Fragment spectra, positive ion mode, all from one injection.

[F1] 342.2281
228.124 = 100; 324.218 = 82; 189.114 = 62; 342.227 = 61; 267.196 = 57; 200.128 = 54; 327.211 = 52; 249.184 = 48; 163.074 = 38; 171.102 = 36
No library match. Tentative formulas, best first: C18H32NO5+ (score 0.88, explains 75%). If right, neutral C18H31NO5, [M+H]+. Under C18H32NO5+: fragments: 324.218 C18H30NO4+, 267.196 C16H27O3+, 249.184 C16H25O2+, 228.124 C11H18NO4+, 200.128 C10H18NO3+, 189.114 C9H17O4+, 171.102 C9H15O3+, 163.074 C10H11O2+. Neutral losses: H2O to 324.218, C2H5NO2 to 267.196. Observed at 4.5 min.

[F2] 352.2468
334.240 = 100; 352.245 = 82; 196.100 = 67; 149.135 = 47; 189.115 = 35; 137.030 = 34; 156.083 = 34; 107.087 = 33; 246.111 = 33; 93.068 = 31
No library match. No confident formula. Low-mass fragments fit 107.087 C8H11+. Observed at 4.7 min.

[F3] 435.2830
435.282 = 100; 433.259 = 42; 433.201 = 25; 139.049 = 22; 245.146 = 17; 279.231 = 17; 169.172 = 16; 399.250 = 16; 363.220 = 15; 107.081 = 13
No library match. No confident formula. Low-mass fragments fit 169.172 C10H21N2+. Observed at 4.8 min.

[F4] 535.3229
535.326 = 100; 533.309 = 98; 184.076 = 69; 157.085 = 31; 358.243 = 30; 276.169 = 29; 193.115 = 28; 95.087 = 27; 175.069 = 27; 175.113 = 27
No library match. No confident formula. Low-mass fragments fit 95.087 C7H11+. Observed at 4.8 min.

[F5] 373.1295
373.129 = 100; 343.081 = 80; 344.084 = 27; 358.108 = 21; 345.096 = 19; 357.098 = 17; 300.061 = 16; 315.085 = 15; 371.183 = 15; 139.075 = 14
Ion formula probably C20H21O7+. Observed at 5.0 min.

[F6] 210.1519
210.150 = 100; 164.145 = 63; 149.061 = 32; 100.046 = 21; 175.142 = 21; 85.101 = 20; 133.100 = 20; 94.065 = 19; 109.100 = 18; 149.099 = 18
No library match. No confident formula. Low-mass fragments fit 164.145 C11H18N+. Observed at 5.1 min.

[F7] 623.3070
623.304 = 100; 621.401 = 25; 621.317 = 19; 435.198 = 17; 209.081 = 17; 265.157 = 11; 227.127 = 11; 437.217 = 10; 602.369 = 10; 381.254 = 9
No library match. No confident formula. Observed at 5.1 min.

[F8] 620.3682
415.233 = 100 [C21H35O8+]; 227.127 = 76 [C12H19O4+]; 585.326 = 64 [C30H49O11+]; 397.218 = 60; 603.333 = 49 [C30H51O12+]; 171.104 = 24; 416.234 = 22; 567.324 = 20; 604.345 = 20; 228.129 = 19
Ion formula probably C30H54NO12+. A better scan would help confirm this. Estimated probability 0.83. Observed at 5.2 min.

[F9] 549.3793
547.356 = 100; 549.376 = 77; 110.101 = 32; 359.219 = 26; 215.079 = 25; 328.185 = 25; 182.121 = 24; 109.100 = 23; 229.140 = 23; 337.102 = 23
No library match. No confident formula. Observed at 5.3 min.

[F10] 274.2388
239.202 = 100 [C15H27O2+]; 95.086 = 57 [C7H11+]; 109.099 = 45; 221.189 = 42 [C15H25O+]; 257.210 = 42 [C15H29O3+]; 264.111 = 31; 149.085 = 30; 127.075 = 25 [C7H11O2+]; 143.108 = 25 [C8H15O2+]; 163.130 = 25
Ion formula probably C15H32NO3+. This ion alone may not settle the call. Estimated probability 0.71. Observed at 5.6 min.

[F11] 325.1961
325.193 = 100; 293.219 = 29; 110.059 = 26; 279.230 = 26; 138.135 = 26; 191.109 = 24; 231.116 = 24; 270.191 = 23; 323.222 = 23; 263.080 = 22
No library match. No confident formula. Observed at 5.6 min.

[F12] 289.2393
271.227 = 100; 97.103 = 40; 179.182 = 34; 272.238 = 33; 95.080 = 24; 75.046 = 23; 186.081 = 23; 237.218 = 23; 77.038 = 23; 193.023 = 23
Ion formula probably C16H33O4+. A better scan would help confirm this. Some main peaks are unassigned, so the spectrum may be mixed. Observed at 6.0 min.

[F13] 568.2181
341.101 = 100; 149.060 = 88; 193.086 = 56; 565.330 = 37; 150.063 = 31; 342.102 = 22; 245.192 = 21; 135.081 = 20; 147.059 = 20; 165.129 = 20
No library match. No confident formula. Low-mass fragments fit 165.129 C11H17O+. Observed at 6.0 min.

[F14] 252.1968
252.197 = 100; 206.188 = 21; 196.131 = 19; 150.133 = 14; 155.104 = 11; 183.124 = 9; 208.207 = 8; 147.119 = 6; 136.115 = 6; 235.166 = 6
Ion formula probably C15H26NO2+. Observed at 6.0 min.

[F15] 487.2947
407.338 = 100 [C22H47O6+]; 408.338 = 29; 453.355 = 17; 133.088 = 17 [C6H13O3+]; 239.147 = 14; 221.139 = 14 [C10H21O5+]; 451.229 = 12; 173.095 = 12 [C12H13O+]; 85.102 = 11 [C6H13+]; 177.116 = 11
[M+H]+ of C22H46O9S; a weak lead is C12-alkyl-5-ethoxy-sulfate, CCCCCCCCCCCCOCCOCCOCCOCCOCCOS(=O)(=O)O or something close to it. Likely class: Organic sulfuric acids and derivatives. A better scan would help confirm this. Estimated probability 0.70. Observed at 6.2 min.
Structure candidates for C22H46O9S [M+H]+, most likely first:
- 70% C12-alkyl-5-ethoxy-sulfate, CCCCCCCCCCCCOCCOCCOCCOCCOCCOS(=O)(=O)O
- 30% something else

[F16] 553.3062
473.344 = 100 [C24H50NaO7+]; 474.346 = 21; 551.337 = 11; 475.347 = 9; 85.101 = 6 [C6H13+]; 227.198 = 6 [C14H27O2+]; 125.094 = 5; 227.127 = 5; 245.136 = 5; 209.115 = 5
Ion formula probably C24H50NaO10S+. A better scan would help confirm this. Estimated probability 0.59. Observed at 6.3 min.
Structure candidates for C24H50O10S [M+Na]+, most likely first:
- 35% CCCCCCCCCCCCOCCOCCOCCOCCOCCOCCOS(=O)(=O)O
- 65% something else

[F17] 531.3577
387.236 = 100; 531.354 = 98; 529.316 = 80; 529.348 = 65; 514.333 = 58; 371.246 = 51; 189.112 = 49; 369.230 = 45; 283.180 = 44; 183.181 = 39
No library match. No confident formula. Neutral losses: NH3 to 514.333. Observed at 6.3 min.

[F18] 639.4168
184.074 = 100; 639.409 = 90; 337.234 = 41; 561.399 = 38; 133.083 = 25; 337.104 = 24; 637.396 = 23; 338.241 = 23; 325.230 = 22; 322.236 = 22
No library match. No confident formula. Observed at 6.4 min.

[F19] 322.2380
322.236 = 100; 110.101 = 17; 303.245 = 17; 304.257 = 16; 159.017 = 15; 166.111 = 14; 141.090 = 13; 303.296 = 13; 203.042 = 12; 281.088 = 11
Ion formula probably C17H33NNaO3+. This ion alone may not settle the call. Observed at 6.5 min.

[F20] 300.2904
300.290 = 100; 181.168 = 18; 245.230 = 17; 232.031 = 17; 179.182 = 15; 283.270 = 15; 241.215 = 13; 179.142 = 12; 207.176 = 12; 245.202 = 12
Ion formula probably C18H38NO2+. A better scan would help confirm this. Observed at 6.8 min.

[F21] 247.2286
229.218 = 100 [C14H29O2+]; 247.226 = 69 [C14H31O3+ precursor]; 230.221 = 24; 95.087 = 16 [C7H11+]; 230.190 = 15; 97.101 = 15 [C7H13+]; 103.071 = 15; 229.271 = 15; 173.150 = 14; 212.146 = 14
Ion formula probably C14H31O3+. A better scan would help confirm this. Estimated probability 0.74. Observed at 7.0 min.

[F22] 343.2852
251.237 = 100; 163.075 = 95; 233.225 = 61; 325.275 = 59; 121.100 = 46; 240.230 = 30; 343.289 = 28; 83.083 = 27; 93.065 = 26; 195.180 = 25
Tentatively the lipid MG 17:1 (C20H38O4, [M+H]+). Observed at 7.1 min.

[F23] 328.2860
90.055 = 100 [C3H8NO2+]; 328.282 = 39 [C19H38NO3+ precursor]; 313.275 = 38; 95.087 = 19 [C7H11+]; 85.103 = 13 [C6H13+]; 239.242 = 12; 89.949 = 11; 123.119 = 10; 183.168 = 10; 97.102 = 9 [C7H13+]
[M+H]+ of C19H37NO3; a weak lead is Ala-C16:0, CCCCCCCCCCCCCCCC(=O)NC(C)C(=O)O or something close to it. Likely class: Carboxylic acids and derivatives. Estimated probability 0.57. Observed at 7.1 min.
Structure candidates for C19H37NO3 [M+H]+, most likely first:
- 31% Ala-C16:0, CCCCCCCCCCCCCCCC(=O)NC(C)C(=O)O
- 69% something else

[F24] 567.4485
567.445 = 100 [C30H63O9+ precursor]; 133.086 = 55 [C6H13O3+]; 371.229 = 41 [C16H35O9+]; 177.111 = 32 [C8H17O4+]; 285.278 = 30 [C18H37O2+]; 329.305 = 23 [C20H41O3+]; 221.136 = 17 [C10H21O5+]; 479.380 = 14; 89.062 = 13; 178.117 = 13
Likely formula C30H62O9 ([M+H]+, ion C30H63O9+). Likely class: Organooxygen compounds. Estimated probability 0.88. Observed at 7.3 min.
Structure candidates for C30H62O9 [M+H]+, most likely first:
- 49% CCCCCCCCCCCCCCOCCOCCOCCOCCOCCOCCOCCOCCO
- 51% something else

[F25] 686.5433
686.544 = 100 [C35H76NO11+ precursor]; 133.087 = 18 [C6H13O3+]; 669.513 = 14 [C35H73O11+]; 177.112 = 11 [C8H17O4+]; 221.139 = 9 [C10H21O5+]; 89.061 = 9 [C4H9O2+]; 459.278 = 4 [C20H43O11+]; 299.291 = 4 [C19H39O2+]; 141.162 = 4; 670.518 = 3
[M+NH4]+ of C35H72O11; a weak lead is CCCCCCCCCCCCCCCOCCOCCOCCOCCOCCOCCOCCOCCOCCOCCO or something close to it. Estimated probability 0.69. Observed at 7.6 min.
Structure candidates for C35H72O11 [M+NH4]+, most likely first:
- 69% CCCCCCCCCCCCCCCOCCOCCOCCOCCOCCOCCOCCOCCOCCOCCO
- 31% something else

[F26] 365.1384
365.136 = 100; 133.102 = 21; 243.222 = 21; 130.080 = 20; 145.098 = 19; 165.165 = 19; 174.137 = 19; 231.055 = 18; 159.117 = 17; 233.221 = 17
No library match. No confident formula. Low-mass fragments fit 165.165 C12H21+. Observed at 8.0 min.

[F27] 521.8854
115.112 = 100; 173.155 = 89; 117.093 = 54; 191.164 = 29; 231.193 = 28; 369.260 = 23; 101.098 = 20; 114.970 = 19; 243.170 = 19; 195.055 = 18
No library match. No confident formula. Low-mass fragments fit 101.098 C6H13O+. Observed at 8.2 min.

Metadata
Sample origin: Homo sapiens
Acquired on: maXis
Material: skin swab, upper back
Method: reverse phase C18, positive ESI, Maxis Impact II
Clinical group: healthy
Time: Week 11
Study: Lululemon clothes study
MassIVE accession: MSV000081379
